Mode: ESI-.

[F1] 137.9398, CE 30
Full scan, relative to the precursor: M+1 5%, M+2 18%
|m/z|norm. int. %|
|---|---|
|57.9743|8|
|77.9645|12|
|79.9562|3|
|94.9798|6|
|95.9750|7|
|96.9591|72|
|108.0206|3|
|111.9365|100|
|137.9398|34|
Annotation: Likely inorganic or metal-containing ion. Eluted at 13.2 min.

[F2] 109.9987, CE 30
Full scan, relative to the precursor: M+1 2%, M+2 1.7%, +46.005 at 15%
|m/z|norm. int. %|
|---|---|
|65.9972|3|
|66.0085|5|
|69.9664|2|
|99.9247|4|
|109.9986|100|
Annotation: Likely inorganic or metal-containing ion. A better scan would help confirm this. Eluted at 13.1 min.

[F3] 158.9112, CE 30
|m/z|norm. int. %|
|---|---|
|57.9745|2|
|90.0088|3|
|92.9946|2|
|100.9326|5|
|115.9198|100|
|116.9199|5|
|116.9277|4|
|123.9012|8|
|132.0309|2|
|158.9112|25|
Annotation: Likely inorganic or metal-containing ion. The spectrum may be mixed. Eluted at 13.2 min.

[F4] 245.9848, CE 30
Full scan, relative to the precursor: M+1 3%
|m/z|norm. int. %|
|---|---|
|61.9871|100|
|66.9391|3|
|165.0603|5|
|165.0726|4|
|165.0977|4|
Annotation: Likely inorganic or metal-containing ion. A better scan would help confirm this. Eluted at 13.2 min.

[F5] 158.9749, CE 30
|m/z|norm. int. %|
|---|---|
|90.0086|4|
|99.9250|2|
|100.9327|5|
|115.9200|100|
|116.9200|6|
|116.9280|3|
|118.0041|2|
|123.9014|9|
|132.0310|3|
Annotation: Likely inorganic or metal-containing ion. The spectrum may be mixed. Eluted at 13.1 min.

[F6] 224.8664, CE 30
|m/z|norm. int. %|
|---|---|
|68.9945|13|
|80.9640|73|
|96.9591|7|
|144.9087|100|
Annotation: Likely inorganic or metal-containing ion. Eluted at 13.2 min.

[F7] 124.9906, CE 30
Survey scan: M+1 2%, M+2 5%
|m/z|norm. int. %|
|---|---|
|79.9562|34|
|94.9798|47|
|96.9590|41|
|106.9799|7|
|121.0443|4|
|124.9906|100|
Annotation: Likely inorganic or metal-containing ion. Eluted at 13.2 min.

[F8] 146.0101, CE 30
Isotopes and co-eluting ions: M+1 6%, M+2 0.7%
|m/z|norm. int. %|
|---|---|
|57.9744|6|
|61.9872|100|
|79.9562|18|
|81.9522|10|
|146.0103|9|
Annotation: Likely inorganic or metal-containing ion. Eluted at 13.2 min.

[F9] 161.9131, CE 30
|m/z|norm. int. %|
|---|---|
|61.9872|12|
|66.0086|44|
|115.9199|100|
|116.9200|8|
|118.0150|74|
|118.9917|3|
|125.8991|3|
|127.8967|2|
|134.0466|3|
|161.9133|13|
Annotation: Likely inorganic or metal-containing ion. The spectrum may be mixed. Eluted at 13.3 min.

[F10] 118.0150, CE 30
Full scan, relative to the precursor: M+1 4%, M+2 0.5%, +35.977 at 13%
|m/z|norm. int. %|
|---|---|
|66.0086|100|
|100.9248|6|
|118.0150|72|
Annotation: Composition C3H4NO4-; not identified further. A better scan would help confirm this. Eluted at 13.2 min.

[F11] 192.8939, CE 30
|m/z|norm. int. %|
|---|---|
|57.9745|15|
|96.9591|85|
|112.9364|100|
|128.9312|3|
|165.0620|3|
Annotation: Likely inorganic or metal-containing ion. Eluted at 13.1 min.

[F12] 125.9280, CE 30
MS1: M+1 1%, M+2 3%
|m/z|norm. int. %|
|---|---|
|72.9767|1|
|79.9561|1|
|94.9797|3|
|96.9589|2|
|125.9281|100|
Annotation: Likely inorganic or metal-containing ion. A better scan would help confirm this. Eluted at 13.2 min.

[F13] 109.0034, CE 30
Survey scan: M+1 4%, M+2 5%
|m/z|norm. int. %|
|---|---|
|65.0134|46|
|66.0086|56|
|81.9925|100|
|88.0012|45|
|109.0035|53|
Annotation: Likely inorganic or metal-containing ion. A better scan would help confirm this. Eluted at 13.2 min.

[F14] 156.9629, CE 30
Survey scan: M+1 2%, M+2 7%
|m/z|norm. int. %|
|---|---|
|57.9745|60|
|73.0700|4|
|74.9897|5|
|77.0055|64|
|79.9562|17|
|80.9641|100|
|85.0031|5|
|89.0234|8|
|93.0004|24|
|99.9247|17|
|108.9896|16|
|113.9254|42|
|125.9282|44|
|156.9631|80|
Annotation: Likely inorganic or metal-containing ion. Eluted at 13.3 min.

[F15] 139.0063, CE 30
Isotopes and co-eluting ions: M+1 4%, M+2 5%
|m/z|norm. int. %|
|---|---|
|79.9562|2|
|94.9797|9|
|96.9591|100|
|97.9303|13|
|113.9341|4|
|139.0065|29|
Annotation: C3H7O4S-; most likely C3H8O4S as [M-H]-. No structure assigned. Eluted at 13.2 min.

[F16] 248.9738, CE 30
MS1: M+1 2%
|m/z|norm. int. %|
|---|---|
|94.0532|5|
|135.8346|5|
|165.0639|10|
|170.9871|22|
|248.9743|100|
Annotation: Likely inorganic or metal-containing ion. A better scan would help confirm this. Eluted at 13.2 min.

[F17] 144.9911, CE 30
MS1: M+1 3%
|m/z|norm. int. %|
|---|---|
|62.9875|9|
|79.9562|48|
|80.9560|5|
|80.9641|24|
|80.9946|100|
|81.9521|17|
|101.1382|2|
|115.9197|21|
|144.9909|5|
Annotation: Likely inorganic or metal-containing ion. Eluted at 13.2 min.

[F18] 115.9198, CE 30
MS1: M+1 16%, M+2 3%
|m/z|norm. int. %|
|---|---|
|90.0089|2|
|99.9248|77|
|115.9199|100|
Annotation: Likely inorganic or metal-containing ion. Eluted at 13.1 min.

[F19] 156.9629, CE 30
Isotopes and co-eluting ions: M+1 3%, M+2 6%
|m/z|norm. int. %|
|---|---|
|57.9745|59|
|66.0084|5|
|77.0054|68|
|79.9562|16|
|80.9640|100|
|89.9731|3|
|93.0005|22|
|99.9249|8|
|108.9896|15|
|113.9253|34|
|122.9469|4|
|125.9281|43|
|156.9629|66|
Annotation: Likely inorganic or metal-containing ion. Eluted at 13.1 min.

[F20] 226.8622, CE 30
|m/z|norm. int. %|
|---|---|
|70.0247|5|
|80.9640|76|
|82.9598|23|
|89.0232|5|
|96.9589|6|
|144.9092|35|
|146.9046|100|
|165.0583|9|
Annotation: Likely inorganic or metal-containing ion. Eluted at 13.1 min.

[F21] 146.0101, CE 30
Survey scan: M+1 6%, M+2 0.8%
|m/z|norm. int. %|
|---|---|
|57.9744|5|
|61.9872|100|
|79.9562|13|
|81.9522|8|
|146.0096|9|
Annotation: Likely inorganic or metal-containing ion. Eluted at 13.3 min.

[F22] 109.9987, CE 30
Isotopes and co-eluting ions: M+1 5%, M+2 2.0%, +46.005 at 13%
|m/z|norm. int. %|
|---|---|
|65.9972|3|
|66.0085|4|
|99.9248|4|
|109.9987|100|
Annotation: Likely inorganic or metal-containing ion. A better scan would help confirm this. Eluted at 13.3 min.

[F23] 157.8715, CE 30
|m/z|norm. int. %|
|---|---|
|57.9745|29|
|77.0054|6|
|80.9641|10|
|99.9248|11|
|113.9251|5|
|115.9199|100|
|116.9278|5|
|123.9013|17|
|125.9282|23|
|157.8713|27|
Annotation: Likely inorganic or metal-containing ion. The spectrum may be mixed. Eluted at 13.2 min.

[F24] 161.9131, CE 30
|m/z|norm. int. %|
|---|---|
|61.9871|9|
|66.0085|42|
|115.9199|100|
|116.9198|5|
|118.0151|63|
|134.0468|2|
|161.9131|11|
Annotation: Likely inorganic or metal-containing ion. The spectrum may be mixed. Eluted at 13.1 min.

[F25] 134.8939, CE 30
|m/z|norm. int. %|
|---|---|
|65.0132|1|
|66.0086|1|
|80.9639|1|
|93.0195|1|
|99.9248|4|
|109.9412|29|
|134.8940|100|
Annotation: Likely inorganic or metal-containing ion. Eluted at 13.2 min.

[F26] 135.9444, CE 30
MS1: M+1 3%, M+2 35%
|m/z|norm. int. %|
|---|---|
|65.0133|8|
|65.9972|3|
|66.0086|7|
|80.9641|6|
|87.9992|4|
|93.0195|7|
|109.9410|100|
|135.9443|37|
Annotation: Likely inorganic or metal-containing ion. A better scan would help confirm this. Eluted at 13.2 min.

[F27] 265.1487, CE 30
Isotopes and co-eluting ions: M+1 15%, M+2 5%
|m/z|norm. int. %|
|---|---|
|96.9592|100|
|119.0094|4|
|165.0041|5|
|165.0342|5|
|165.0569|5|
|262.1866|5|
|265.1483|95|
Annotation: Composition C12H25O4S-; not identified further. A better scan would help confirm this. Eluted at 13.2 min.

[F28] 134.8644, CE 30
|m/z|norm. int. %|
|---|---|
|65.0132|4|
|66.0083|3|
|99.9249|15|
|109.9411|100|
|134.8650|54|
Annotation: Likely inorganic or metal-containing ion. The spectrum may be mixed. Eluted at 13.2 min.

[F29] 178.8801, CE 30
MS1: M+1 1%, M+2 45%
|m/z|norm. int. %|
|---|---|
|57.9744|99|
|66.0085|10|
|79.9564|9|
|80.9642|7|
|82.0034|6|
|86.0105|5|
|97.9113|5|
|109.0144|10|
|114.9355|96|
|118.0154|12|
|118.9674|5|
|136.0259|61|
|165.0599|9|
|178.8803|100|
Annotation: Likely inorganic or metal-containing ion. Eluted at 13.3 min.

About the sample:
Source: Homo sapiens
Mass spectrometer: Thermo Q Exactive Orbitrap
Preparation in this study: Cells detached with trypsin, extracted in 80% methanol, sonicated 30 min at 4 C, kept at -20 C for 1 h; supernatant analysed by reversed-phase UHPLC (HSS T3) ESI-MS/MS on Q Exactive, positive and negative mode.
Strain: T24 bladder cancer cell line
Time: 24 h
Material: cultured cells
Method: negative mode, reversed phase
Sample metadata: treatment: Hypoxia plus glucose restriction
Dataset: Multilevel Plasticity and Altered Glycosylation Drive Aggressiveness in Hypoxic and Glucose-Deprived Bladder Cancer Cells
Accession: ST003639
